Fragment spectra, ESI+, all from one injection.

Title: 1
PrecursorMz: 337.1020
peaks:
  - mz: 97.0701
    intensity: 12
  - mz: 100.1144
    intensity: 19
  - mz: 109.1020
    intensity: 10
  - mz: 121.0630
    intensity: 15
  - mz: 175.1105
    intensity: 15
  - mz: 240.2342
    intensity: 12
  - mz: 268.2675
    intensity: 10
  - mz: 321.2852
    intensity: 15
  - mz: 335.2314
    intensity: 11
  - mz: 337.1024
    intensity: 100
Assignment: Ion formula probably C18H18NaO5+. This scan alone may not settle the call. tR 521 s.

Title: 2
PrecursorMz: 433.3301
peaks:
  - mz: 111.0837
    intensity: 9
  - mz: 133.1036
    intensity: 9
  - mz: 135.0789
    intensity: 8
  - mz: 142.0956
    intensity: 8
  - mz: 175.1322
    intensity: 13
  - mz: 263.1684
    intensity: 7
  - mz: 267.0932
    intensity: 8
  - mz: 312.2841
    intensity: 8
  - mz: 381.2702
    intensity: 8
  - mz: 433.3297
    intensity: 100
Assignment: Ion formula probably C27H45O4+. tR 522 s.

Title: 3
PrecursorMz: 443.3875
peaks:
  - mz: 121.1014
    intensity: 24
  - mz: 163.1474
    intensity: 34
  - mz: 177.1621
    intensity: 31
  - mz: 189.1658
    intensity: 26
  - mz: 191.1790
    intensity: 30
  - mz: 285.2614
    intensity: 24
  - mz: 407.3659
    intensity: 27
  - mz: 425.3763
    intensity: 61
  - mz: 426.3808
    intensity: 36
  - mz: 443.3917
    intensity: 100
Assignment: Likely formula C30H50O2 ([M+H]+, ion C30H51O2+). tR 525 s.

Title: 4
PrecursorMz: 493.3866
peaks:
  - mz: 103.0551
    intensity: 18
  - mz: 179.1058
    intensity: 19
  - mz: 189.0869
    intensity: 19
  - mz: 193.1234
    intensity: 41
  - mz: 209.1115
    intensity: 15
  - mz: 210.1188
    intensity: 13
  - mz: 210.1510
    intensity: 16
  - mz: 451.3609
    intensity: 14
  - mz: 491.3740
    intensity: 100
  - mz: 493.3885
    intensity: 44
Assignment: Ion formula probably C30H53O5+. This scan alone may not settle the call. tR 518 s.

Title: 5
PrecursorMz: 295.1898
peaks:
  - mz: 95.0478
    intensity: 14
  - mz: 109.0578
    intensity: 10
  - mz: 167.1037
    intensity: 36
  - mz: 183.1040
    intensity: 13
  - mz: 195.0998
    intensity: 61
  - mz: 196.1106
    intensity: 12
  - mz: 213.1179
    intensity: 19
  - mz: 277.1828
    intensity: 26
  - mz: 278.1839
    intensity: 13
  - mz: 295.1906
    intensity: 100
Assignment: Ion formula probably C17H27O4+. tR 524 s.

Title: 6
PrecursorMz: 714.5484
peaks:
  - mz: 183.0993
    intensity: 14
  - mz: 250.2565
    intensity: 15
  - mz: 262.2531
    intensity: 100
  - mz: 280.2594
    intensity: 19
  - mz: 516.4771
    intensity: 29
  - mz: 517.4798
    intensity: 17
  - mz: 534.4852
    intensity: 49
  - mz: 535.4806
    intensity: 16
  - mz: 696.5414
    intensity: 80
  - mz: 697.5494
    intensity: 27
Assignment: A weak lead: HexCer 34:2;O3, C40H75NO9, [M+H]+. tR 518 s.
Peak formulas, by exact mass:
  696.5414 = C40H74NO8+
  534.4852 = C34H64NO3+
  516.4771 = C34H62NO2+
  262.2531 = C18H32N+

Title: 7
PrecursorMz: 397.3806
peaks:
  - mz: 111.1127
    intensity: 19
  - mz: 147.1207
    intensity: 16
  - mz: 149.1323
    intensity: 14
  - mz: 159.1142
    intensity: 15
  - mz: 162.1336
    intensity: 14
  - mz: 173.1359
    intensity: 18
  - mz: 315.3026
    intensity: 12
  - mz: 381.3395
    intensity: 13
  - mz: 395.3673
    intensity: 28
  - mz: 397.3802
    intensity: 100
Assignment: Ion formula probably C29H49+. This scan alone may not settle the call. tR 520 s.

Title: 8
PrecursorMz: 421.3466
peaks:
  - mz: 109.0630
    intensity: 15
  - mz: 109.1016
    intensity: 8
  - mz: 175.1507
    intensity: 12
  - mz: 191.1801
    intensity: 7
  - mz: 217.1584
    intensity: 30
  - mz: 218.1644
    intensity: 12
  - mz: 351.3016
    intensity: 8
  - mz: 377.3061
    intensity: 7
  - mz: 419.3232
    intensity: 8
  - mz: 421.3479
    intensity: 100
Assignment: Ion formula probably C30H45O+. tR 523 s.

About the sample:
Instrument: maXis
Study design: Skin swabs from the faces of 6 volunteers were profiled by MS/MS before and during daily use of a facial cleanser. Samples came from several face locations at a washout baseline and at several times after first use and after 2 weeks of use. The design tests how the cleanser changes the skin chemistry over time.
Run type: blank
Dataset: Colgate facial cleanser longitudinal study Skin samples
